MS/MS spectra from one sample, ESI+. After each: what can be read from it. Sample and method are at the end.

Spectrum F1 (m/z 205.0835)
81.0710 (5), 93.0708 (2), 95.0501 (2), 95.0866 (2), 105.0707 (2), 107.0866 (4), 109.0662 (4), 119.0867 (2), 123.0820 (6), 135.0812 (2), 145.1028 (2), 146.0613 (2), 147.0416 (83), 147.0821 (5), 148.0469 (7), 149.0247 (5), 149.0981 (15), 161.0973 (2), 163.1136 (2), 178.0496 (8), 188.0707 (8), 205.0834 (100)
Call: Ion C10H14NaO3+, likely [M+Na]+ of C10H14O3; structure open. A better scan would help confirm this. (p = 0.79). Retention 83 s.
Annotated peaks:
  81.0710 = C6H9+
  107.0866 = C8H11+
  147.0416 = C7H8NaO2+
  205.0834 = C10H14NaO3+ precursor

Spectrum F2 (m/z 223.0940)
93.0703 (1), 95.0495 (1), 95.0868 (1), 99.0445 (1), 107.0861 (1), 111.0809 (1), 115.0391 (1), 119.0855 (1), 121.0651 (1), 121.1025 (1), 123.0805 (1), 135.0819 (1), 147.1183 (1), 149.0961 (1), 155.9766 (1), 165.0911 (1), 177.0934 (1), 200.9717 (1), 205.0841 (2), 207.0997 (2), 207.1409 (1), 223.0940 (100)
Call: Ion C10H16NaO4+, likely [M+Na]+ of C10H16O4; structure open. Retention 94 s.

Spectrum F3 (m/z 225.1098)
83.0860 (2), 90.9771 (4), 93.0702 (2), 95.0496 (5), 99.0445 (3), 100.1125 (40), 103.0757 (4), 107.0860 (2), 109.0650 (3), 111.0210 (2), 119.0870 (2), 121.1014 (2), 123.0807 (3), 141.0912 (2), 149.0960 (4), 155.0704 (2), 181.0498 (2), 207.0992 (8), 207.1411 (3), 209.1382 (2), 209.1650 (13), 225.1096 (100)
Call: Ion formula probably C10H18NaO4+. Retention 82 s.

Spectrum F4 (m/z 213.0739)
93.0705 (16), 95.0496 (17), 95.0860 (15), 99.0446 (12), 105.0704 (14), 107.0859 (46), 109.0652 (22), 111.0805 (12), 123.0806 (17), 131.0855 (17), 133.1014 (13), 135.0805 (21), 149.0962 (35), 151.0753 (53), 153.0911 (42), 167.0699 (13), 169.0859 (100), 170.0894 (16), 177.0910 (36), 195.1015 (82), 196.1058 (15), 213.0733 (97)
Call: Ion formula probably C8H14NaO5+. This ion alone may not settle the call. Retention 86 s.

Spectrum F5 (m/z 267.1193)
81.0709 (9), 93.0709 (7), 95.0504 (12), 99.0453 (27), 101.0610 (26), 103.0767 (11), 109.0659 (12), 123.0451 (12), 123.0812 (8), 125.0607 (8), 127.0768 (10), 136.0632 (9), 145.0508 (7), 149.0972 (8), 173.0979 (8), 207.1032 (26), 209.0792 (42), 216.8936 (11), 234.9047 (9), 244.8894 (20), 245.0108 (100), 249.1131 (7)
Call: By mass alone: 125.0607 C7H9O2+. Retention 84 s.

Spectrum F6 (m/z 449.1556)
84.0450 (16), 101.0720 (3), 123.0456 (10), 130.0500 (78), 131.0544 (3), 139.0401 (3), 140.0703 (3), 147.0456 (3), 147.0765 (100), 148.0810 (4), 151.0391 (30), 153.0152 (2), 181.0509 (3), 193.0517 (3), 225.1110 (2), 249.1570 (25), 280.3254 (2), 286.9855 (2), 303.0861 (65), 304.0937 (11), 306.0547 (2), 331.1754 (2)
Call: Ion C21H25N2O9+, likely [M+H]+ of C21H24N2O9; structure open. (p = 0.88). Retention 81 s.
Annotated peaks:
  84.0450 = C4H6NO+
  130.0500 = C5H8NO3+
  147.0765 = C5H11N2O3+
  151.0391 = C8H7O3+
  303.0861 = C16H15O6+
  304.0937 = C16H16O6+•
Possible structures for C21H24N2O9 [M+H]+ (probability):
  NC(=O)CCC(NCc1c(O)cc(O)c2c1OC(c1ccc(O)c(O)c1)C(O)C2)C(=O)O (in silico), p=15%
  other, p=85%

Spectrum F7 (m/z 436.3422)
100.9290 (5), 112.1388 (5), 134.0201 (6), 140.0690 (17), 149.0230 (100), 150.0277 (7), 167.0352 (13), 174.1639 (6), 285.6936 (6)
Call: The ion is C26H46NO4+. A better scan would help confirm this. (p = 0.90). Retention 75 s.
Annotated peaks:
  149.0230 = C8H5O3+
Possible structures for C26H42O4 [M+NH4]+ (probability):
  Dinonyl phthalate, CCCCCCCCCOC(=O)c1ccccc1C(=O)OCCCCCCCCC, p=13%
  2-octadecoxycarbonylbenzoic acid, CCCCCCCCCCCCCCCCCCOC(=O)c1ccccc1C(=O)O, p=6%
  2-(16-methylheptadecan-7-yloxycarbonyl)benzoic acid, CCCCCCC(CCCCCCCCC(C)C)OC(=O)c1ccccc1C(=O)O, p=5%
  2-(2-methylheptadecan-4-yloxycarbonyl)benzoic acid, CCCCCCCCCCCCCC(CC(C)C)OC(=O)c1ccccc1C(=O)O, p=4%
  Octyl decyl phthalate, CCCCCCCCCCOC(=O)c1ccccc1C(=O)OCCCCCCCC, p=3%
  other, p=69%

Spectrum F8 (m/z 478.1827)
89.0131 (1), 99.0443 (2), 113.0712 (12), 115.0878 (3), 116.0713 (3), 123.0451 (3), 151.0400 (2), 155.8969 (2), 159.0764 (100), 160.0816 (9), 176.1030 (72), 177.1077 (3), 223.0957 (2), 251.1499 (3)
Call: By mass alone: 159.0764 C6H11N2O3+, 113.0712 C5H9N2O+. Retention 89 s.

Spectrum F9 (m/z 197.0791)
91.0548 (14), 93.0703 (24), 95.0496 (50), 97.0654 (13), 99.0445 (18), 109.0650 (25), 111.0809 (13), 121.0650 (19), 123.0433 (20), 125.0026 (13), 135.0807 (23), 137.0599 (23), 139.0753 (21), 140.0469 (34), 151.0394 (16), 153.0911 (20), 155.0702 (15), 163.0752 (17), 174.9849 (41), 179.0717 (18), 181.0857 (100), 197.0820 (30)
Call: Ion formula probably C8H14NaO4+. A better scan would help confirm this. Retention 76 s.

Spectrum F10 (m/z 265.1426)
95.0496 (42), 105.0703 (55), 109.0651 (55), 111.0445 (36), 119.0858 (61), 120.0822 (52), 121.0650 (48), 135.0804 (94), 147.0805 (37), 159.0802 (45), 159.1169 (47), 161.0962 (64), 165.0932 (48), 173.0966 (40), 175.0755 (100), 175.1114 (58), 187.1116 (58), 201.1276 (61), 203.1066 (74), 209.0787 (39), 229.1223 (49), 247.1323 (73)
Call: Losses from the precursor: H2O to 247.1323, 2 H2O to 229.1223, CH2O2 + H2O to 201.1276, C6H10O4 to 119.0858. By mass alone: 159.1169 C12H15+, 121.0650 C8H9O+, 119.0858 C9H11+, 111.0445 C6H7O2+, 109.0651 C7H9O+, 105.0703 C8H9+, 95.0496 C6H7O+. Retention 91 s.

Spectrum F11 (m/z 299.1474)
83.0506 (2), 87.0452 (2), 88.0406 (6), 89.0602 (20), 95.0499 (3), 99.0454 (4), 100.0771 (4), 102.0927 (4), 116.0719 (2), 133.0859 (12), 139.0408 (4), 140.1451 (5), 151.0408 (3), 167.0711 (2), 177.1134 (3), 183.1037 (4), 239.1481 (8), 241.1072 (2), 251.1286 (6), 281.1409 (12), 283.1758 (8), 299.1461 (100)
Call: Ion formula probably C13H24NaO6+. A better scan would help confirm this. Retention 85 s.

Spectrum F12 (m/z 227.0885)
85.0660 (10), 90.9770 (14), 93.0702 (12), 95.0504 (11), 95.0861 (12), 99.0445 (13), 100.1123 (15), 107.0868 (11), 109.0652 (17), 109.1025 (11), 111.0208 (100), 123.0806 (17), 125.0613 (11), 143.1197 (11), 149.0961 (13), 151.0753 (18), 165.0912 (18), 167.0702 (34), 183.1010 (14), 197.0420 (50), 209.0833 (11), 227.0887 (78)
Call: Ion C9H16NaO5+, likely [M+Na]+ of C9H16O5; structure open. This ion alone may not settle the call. (p = 0.89). Retention 90 s.
Annotated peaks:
  93.0702 = C7H9+
  95.0861 = C7H11+
  99.0445 = C5H7O2+
  109.0652 = C7H9O+
  151.0753 = C9H11O2+
  167.0702 = C9H11O3+
  197.0420 = C7H10NaO5+
  227.0887 = C9H16NaO5+ precursor

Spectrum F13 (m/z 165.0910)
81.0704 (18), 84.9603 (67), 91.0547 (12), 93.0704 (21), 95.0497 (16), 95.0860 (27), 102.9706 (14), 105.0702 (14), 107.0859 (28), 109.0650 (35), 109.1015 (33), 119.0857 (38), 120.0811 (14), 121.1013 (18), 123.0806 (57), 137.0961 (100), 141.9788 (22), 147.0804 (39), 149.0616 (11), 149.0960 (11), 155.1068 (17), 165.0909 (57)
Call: Losses from the precursor: H2O to 147.0804, CO to 137.0961, CO2 to 121.1013, CH2O2 to 119.0857. By mass alone: 121.1013 C9H13+, 120.0811 C8H10N+, 119.0857 C9H11+, 109.1015 C8H13+, 109.0650 C7H9O+, 107.0859 C8H11+, 105.0702 C8H9+, 95.0860 C7H11+, 95.0497 C6H7O+, 93.0704 C7H9+, 91.0547 C7H7+, 81.0704 C6H9+. Retention 93 s.

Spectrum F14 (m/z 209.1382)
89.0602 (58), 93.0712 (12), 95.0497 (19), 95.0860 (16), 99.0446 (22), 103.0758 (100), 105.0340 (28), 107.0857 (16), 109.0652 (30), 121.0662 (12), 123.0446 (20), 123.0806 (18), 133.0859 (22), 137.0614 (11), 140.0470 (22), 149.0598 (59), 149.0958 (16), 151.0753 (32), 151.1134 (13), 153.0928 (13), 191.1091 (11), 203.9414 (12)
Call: [M+H]+ of C9H20O5; best candidate, uncertain: COCCOCCOCCOCCO. Retention 85 s.

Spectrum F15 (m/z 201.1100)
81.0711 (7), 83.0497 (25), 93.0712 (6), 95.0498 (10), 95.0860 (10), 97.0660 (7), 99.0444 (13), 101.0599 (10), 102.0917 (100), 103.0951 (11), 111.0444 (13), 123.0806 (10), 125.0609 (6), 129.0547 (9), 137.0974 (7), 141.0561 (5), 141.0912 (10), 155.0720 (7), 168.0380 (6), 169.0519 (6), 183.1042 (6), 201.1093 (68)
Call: Ion formula probably C6H13N6O2+. This ion alone may not settle the call. (p = 0.86). Retention 76 s.

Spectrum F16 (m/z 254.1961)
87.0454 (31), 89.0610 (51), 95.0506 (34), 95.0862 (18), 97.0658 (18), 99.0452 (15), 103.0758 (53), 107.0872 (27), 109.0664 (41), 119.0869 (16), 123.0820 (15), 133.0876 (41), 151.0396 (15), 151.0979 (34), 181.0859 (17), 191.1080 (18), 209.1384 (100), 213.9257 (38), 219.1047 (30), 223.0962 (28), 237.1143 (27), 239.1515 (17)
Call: Ion C11H28NO5+, likely [M+NH4]+ of C11H24O5; structure open. Retention 86 s.

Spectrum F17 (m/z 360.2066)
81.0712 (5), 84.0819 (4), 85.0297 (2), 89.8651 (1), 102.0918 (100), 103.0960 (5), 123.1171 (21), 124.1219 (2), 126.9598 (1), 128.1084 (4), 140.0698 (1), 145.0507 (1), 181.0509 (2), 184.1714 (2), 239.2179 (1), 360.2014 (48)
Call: By mass alone: 123.1171 C9H15+, 102.0918 C5H12NO+. Tentative formulas, best first: C23H26N3O+ (43% of fragment height). Retention 83 s.

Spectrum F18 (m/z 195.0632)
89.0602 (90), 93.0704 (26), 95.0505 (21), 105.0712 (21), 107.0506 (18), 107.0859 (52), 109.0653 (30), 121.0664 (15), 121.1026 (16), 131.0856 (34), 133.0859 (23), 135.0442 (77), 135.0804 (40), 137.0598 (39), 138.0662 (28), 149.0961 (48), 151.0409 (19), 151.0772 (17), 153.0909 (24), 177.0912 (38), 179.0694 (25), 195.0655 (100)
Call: By mass alone: 138.0662 C6H8N3O+, 109.0653 C7H9O+, 93.0704 C7H9+, 89.0602 C4H9O2+. Often a marker: 89.0602 (polyethylene glycol unit); isomers are possible. Retention 79 s.

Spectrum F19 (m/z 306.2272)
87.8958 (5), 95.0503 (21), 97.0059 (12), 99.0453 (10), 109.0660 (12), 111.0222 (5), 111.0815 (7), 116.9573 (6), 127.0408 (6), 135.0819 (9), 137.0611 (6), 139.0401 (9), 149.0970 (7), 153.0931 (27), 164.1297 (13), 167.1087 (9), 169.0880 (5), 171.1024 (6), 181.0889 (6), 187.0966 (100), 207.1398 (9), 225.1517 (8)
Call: Not annotated. Retention 81 s.

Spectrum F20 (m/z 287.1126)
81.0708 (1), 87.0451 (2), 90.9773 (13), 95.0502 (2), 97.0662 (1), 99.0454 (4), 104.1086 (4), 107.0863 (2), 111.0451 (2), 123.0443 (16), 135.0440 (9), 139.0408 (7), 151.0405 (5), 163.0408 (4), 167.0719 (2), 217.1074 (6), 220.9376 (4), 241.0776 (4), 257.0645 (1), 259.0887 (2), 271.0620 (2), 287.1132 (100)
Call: Ion formula probably C13H19O7+. Retention 85 s.

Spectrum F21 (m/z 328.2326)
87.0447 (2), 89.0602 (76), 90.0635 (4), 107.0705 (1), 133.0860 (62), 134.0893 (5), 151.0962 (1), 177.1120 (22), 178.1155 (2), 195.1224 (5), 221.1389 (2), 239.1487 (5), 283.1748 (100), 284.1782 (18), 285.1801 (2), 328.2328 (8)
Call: [M+NH4]+ of C14H30O7; best candidate, uncertain: CCOCCOCCOCCOCCOCCOCCO. (p = 0.62). Retention 92 s.
Annotated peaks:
  89.0602 = C4H9O2+
  133.0860 = C6H13O3+
  177.1120 = C8H17O4+
  195.1224 = C8H19O5+
  239.1487 = C10H23O6+
  283.1748 = C12H27O7+
  328.2328 = C14H34NO7+ precursor
Possible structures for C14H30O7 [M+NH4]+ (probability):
  CCOCCOCCOCCOCCOCCOCCO, p=62%
  other, p=38%

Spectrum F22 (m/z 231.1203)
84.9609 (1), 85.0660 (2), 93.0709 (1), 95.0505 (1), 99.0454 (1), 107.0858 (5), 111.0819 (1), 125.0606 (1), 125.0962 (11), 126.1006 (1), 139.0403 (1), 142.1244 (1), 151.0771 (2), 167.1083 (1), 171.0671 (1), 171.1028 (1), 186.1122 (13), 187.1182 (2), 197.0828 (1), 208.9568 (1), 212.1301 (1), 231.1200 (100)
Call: The ion is C9H20NaO5+. This ion alone may not settle the call. Retention 83 s.

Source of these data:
Listed for the study as a whole: Homo sapiens, environmental samples
Mass spectrometer: Orbitrap (Q-Exactive)
Preparation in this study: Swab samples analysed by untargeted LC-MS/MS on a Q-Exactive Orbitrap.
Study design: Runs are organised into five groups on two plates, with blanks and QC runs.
Run details: material: swab
